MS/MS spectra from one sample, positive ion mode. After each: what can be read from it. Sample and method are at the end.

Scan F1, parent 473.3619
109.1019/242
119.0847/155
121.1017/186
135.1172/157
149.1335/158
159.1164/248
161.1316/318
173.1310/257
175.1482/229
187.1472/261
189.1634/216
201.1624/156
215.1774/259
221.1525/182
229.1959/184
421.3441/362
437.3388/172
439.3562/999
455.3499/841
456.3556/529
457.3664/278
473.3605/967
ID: Ion formula C30H49O4+; adduct and structure open. A better scan would help confirm this. (p = 0.98). RT 9.8 min.
Peak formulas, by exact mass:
- 119.0847: C9H11+
- 135.1172: C10H15+
- 159.1164: C12H15+
- 173.1310: C13H17+
- 175.1482: C13H19+
- 187.1472: C14H19+
- 189.1634: C14H21+
- 201.1624: C15H21+
- 215.1774: C16H23+
- 221.1525: C14H21O2+
- 437.3388: C30H45O2+ loss of 2 H2O
- 455.3499: C30H47O3+ loss of H2O
- 456.3556: C30H48O3+•
- 473.3605: C30H49O4+ precursor

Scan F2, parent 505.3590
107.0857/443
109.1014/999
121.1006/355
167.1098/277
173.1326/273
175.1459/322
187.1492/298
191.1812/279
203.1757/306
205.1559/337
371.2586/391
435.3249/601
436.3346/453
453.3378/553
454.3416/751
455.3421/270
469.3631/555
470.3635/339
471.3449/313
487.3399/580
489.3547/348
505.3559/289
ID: Low-mass fragments fit 173.1326 C13H17+, 109.1014 C8H13+, 107.0857 C8H11+. RT 9.8 min.

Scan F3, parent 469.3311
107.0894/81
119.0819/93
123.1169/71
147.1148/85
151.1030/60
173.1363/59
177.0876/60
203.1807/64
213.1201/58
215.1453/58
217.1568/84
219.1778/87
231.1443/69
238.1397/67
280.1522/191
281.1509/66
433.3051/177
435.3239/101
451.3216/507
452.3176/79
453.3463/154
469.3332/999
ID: Low-mass fragments fit 123.1169 C9H15+. RT 9.8 min.

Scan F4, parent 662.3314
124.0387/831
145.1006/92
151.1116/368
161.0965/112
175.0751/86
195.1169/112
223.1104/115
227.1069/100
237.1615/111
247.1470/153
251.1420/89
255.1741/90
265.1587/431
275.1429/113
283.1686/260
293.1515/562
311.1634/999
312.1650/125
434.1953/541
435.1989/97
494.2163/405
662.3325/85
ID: Low-mass fragments fit 151.1116 C10H15O+, 145.1006 C11H13+. Candidate ion formulas, none certain: C38H48NO9+ (score 0.25, explains 97%). RT 9.8 min.

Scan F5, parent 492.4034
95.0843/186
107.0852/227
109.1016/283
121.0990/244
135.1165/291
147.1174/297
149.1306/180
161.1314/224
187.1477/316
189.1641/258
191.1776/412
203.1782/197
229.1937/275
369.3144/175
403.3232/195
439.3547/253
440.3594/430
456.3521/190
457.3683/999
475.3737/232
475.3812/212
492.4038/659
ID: Likely formula C30H50O4 ([M+NH4]+, ion C30H54NO4+). RT 9.8 min.

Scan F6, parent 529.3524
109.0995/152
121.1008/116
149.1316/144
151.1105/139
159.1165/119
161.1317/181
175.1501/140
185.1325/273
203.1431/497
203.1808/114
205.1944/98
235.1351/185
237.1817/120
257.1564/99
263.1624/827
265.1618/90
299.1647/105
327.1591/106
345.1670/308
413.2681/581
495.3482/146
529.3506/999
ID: Best ion formula, uncertain: C32H49O6+. (p = 0.65). RT 9.9 min.
Peak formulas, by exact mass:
- 151.1105: C10H15O+
- 159.1165: C12H15+
- 185.1325: C14H17+
- 203.1431: C14H19O+
- 205.1944: C15H25+
- 263.1624: C16H23O3+
- 265.1618: C12H25O6+
- 327.1591: C20H23O4+
- 345.1670: C20H25O5+
- 413.2681: C26H37O4+
- 529.3506: C32H49O6+ precursor

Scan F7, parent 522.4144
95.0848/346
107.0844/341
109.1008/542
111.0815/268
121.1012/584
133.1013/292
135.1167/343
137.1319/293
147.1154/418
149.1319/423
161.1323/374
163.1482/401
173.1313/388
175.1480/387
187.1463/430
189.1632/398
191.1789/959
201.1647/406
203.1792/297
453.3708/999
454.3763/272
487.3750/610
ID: Likely formula C31H52O5 ([M+NH4]+, ion C31H56NO5+). (p = 0.99). RT 9.9 min.
Peak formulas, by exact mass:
- 95.0848: C7H11+
- 107.0844: C8H11+
- 109.1008: C8H13+
- 135.1167: C10H15+
- 137.1319: C10H17+
- 147.1154: C11H15+
- 163.1482: C12H19+
- 173.1313: C13H17+
- 175.1480: C13H19+
- 187.1463: C14H19+
- 189.1632: C14H21+
- 191.1789: C14H23+
- 203.1792: C15H23+
- 487.3750: C31H51O4+ loss of H2O + NH3

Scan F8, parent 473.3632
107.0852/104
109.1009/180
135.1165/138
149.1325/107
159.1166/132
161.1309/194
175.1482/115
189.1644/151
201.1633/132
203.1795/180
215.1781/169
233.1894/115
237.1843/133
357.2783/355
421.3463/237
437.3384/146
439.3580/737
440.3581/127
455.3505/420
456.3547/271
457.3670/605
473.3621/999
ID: Ion formula C30H49O4+; adduct and structure open. This ion alone may not settle the call. (p = 0.92). RT 9.9 min.
Peak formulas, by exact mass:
- 107.0852: C8H11+
- 109.1009: C8H13+
- 135.1165: C10H15+
- 159.1166: C12H15+
- 175.1482: C13H19+
- 201.1633: C15H21+
- 203.1795: C15H23+
- 215.1781: C16H23+
- 233.1894: C16H25O+
- 237.1843: C15H25O2+
- 357.2783: C24H37O2+
- 437.3384: C30H45O2+ loss of 2 H2O
- 455.3505: C30H47O3+ loss of H2O
- 473.3621: C30H49O4+ precursor

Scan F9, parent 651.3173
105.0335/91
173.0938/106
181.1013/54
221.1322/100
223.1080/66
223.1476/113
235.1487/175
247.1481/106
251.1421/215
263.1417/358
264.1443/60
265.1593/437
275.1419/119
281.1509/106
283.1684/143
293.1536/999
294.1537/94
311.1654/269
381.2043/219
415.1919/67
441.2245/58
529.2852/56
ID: Best ion formula, uncertain: C37H47O10+. This ion alone may not settle the call. (p = 0.66). RT 10.0 min.
Peak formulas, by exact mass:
- 105.0335: C7H5O+
- 181.1013: C14H13+
- 221.1322: C17H17+
- 223.1476: C17H19+
- 247.1481: C19H19+
- 251.1421: C18H19O+
- 263.1417: C19H19O+
- 275.1419: C20H19O+
- 281.1509: C19H21O2+
- 283.1684: C19H23O2+
- 293.1536: C20H21O2+
- 381.2043: C24H29O4+
- 415.1919: C20H31O9+
- 441.2245: C26H33O6+

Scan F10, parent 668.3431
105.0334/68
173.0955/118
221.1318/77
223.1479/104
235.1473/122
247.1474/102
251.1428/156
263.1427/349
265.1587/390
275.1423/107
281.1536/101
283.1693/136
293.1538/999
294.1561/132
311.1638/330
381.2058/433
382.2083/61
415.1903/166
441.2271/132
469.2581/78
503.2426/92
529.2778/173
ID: Likely formula C37H46O10 ([M+NH4]+, ion C37H50NO10+). (p = 0.87). RT 10.0 min.
Peak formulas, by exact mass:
- 105.0334: C7H5O+
- 173.0955: C12H13O+
- 221.1318: C17H17+
- 223.1479: C17H19+
- 235.1473: C18H19+
- 247.1474: C19H19+
- 251.1428: C18H19O+
- 263.1427: C19H19O+
- 265.1587: C19H21O+
- 275.1423: C20H19O+
- 281.1536: C19H21O2+
- 283.1693: C19H23O2+
- 293.1538: C20H21O2+
- 311.1638: C20H23O3+
- 381.2058: C24H29O4+
- 415.1903: C27H27O4+
- 469.2581: C28H37O6+
- 503.2426: C31H35O6+
- 529.2778: C30H41O8+

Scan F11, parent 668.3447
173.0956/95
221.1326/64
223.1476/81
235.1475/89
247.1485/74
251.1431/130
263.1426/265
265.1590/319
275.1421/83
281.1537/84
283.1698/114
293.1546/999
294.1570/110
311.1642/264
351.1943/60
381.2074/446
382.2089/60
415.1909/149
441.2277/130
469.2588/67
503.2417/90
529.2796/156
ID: Ion formula C37H50NO10+; adduct and structure open. (p = 0.93). RT 10.0 min.
Peak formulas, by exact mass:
- 173.0956: C12H13O+
- 221.1326: C17H17+
- 223.1476: C17H19+
- 235.1475: C18H19+
- 251.1431: C18H19O+
- 263.1426: C19H19O+
- 265.1590: C19H21O+
- 275.1421: C20H19O+
- 281.1537: C19H21O2+
- 311.1642: C20H23O3+
- 351.1943: C23H27O3+
- 381.2074: C27H27NO+•
- 415.1909: C27H27O4+
- 503.2417: C31H35O6+

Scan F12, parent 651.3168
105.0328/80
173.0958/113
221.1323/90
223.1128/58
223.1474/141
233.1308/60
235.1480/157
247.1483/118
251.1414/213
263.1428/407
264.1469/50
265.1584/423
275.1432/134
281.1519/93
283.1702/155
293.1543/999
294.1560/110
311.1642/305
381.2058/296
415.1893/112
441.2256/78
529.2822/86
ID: Best ion formula, uncertain: C37H47O10+. This ion alone may not settle the call. (p = 0.63). RT 10.0 min.
Peak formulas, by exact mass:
- 105.0328: C7H5O+
- 173.0958: C12H13O+
- 221.1323: C17H17+
- 223.1474: C17H19+
- 233.1308: C18H17+
- 235.1480: C18H19+
- 247.1483: C19H19+
- 251.1414: C18H19O+
- 263.1428: C19H19O+
- 265.1584: C19H21O+
- 275.1432: C20H19O+
- 281.1519: C19H21O2+
- 311.1642: C20H23O3+
- 381.2058: C24H29O4+
- 415.1893: C27H27O4+
- 441.2256: C26H33O6+

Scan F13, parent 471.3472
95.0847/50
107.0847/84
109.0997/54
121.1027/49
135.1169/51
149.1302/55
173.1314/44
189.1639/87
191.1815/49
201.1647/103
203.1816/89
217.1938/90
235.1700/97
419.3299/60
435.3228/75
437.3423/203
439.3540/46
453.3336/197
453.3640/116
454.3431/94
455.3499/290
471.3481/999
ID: Mass differences fit H2O to 453.3336. Low-mass fragments fit 173.1314 C13H17+, 135.1169 C10H15+, 107.0847 C8H11+, 95.0847 C7H11+. RT 10.1 min.

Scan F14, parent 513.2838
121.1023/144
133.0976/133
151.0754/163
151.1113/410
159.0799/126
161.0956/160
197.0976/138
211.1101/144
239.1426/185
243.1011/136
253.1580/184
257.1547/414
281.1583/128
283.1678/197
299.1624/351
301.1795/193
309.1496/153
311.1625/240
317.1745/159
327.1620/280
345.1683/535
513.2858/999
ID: Low-mass fragments fit 151.1113 C10H15O+, 151.0754 C9H11O2+. RT 10.1 min.

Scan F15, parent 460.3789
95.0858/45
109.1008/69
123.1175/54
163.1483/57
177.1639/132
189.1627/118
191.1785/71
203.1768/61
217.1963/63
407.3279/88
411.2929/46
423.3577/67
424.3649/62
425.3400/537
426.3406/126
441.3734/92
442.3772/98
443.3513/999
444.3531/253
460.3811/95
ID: Likely formula C29H46O3 ([M+NH4]+, ion C29H50NO3+). A better scan would help confirm this. (p = 0.88). RT 10.1 min.
Peak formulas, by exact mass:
- 95.0858: C7H11+
- 109.1008: C8H13+
- 163.1483: C12H19+
- 177.1639: C13H21+
- 189.1627: C14H21+
- 191.1785: C14H23+
- 407.3279: C29H43O+ loss of 2 H2O + NH3
- 425.3400: C29H45O2+ loss of H2O + NH3
- 443.3513: C29H47O3+ loss of NH3
- 460.3811: C29H50NO3+ precursor

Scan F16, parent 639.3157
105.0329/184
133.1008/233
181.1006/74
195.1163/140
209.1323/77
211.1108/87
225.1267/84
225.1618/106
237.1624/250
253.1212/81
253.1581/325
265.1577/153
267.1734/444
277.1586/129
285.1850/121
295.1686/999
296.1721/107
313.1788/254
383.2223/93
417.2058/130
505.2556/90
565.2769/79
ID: Likely formula C36H46O10 ([M+H]+, ion C36H47O10+). (p = 0.85). RT 10.2 min.
Peak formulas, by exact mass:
- 105.0329: C7H5O+
- 181.1006: C14H13+
- 195.1163: C15H15+
- 209.1323: C16H17+
- 211.1108: C15H15O+
- 225.1267: C16H17O+
- 225.1618: C17H21+
- 237.1624: C18H21+
- 253.1212: C17H17O2+
- 253.1581: C18H21O+
- 265.1577: C19H21O+
- 267.1734: C19H23O+
- 277.1586: C20H21O+
- 285.1850: C19H25O2+
- 295.1686: C20H23O2+
- 313.1788: C20H25O3+
- 417.2058: C27H29O4+
- 505.2556: C31H37O6+
- 565.2769: C33H41O8+ loss of C3H6O2

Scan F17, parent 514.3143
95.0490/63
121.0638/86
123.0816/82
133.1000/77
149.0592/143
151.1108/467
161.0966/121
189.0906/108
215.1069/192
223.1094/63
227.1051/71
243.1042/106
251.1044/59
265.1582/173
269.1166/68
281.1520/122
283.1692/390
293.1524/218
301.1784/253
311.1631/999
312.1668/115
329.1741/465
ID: Best ion formula, uncertain: C30H44NO6+. (p = 0.66). RT 10.2 min.
Peak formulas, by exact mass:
- 95.0490: C6H7O+
- 121.0638: C8H9O+
- 149.0592: C9H9O2+
- 151.1108: C10H15O+
- 189.0906: C12H13O2+
- 215.1069: C14H15O2+
- 223.1094: C16H15O+
- 227.1051: C15H15O2+
- 243.1042: C18H13N+•
- 251.1044: C17H15O2+
- 265.1582: C19H21O+
- 269.1166: C17H17O3+
- 281.1520: C19H21O2+
- 283.1692: C19H23O2+
- 293.1524: C20H21O2+
- 301.1784: C19H25O3+
- 311.1631: C20H23O3+
- 329.1741: C20H25O4+

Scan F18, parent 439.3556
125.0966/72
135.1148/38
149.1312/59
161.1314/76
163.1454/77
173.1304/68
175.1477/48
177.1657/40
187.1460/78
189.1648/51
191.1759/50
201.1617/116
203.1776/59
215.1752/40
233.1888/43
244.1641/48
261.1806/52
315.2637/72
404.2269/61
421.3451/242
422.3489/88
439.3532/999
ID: Ion formula C30H47O2+; adduct and structure open. RT 10.3 min.

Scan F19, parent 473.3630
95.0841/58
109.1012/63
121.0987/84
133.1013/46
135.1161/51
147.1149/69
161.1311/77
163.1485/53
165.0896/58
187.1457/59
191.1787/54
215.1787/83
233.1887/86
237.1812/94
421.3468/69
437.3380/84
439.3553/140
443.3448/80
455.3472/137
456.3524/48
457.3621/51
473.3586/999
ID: Ion formula C30H49O4+; adduct and structure open. A better scan would help confirm this. RT 10.3 min.

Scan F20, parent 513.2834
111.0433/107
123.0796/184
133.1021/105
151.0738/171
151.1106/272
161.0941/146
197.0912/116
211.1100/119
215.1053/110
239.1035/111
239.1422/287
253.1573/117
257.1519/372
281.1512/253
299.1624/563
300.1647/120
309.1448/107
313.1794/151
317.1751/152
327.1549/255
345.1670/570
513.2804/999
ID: Likely formula C30H40O7 ([M+H]+, ion C30H41O7+). (p = 0.76). RT 10.4 min.
Peak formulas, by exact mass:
- 111.0433: C6H7O2+
- 123.0796: C8H11O+
- 151.0738: C9H11O2+
- 151.1106: C10H15O+
- 211.1100: C15H15O+
- 215.1053: C14H15O2+
- 239.1422: C17H19O+
- 253.1573: C18H21O+
- 257.1519: C17H21O2+
- 281.1512: C19H21O2+
- 299.1624: C19H23O3+
- 313.1794: C20H25O3+
- 317.1751: C19H25O4+
- 345.1670: C20H25O5+
- 513.2804: C30H41O7+ precursor

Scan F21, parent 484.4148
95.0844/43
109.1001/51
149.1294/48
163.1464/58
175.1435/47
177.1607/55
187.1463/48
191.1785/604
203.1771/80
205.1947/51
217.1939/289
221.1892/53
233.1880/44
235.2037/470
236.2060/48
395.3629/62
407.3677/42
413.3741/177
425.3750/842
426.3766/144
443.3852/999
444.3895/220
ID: Best ion formula, uncertain: C32H54NO2+. (p = 0.82). RT 10.4 min.
Peak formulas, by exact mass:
- 95.0844: C7H11+
- 109.1001: C8H13+
- 163.1464: C12H19+
- 187.1463: C14H19+
- 191.1785: C14H23+
- 205.1947: C15H25+
- 217.1939: C16H25+
- 221.1892: C15H25O+
- 233.1880: C16H25O+
- 235.2037: C16H27O+
- 407.3677: C30H47+ loss of C2H7NO2
- 413.3741: C29H49O+ loss of C3H5NO
- 425.3750: C30H49O+ loss of C2H5NO
- 443.3852: C30H51O2+ loss of C2H3N

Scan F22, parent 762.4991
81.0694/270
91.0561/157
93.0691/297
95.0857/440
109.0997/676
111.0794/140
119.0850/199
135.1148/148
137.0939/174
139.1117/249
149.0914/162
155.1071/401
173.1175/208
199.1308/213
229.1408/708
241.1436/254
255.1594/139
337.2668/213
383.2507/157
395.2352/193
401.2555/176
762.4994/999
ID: Low-mass fragments fit 149.0914 C5H13N2O3+, 139.1117 C9H15O+, 119.0850 C9H11+, 95.0857 C7H11+, 93.0691 C7H9+, 81.0694 C6H9+. RT 10.5 min.

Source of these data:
Organism or sample type: Euphorbia myrsinites
Instrument: Maxis II q-TOF
Preparation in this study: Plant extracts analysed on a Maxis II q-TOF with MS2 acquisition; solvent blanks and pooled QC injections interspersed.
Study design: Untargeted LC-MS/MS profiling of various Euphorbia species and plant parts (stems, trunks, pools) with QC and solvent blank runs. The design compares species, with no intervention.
Title: Various plant parts
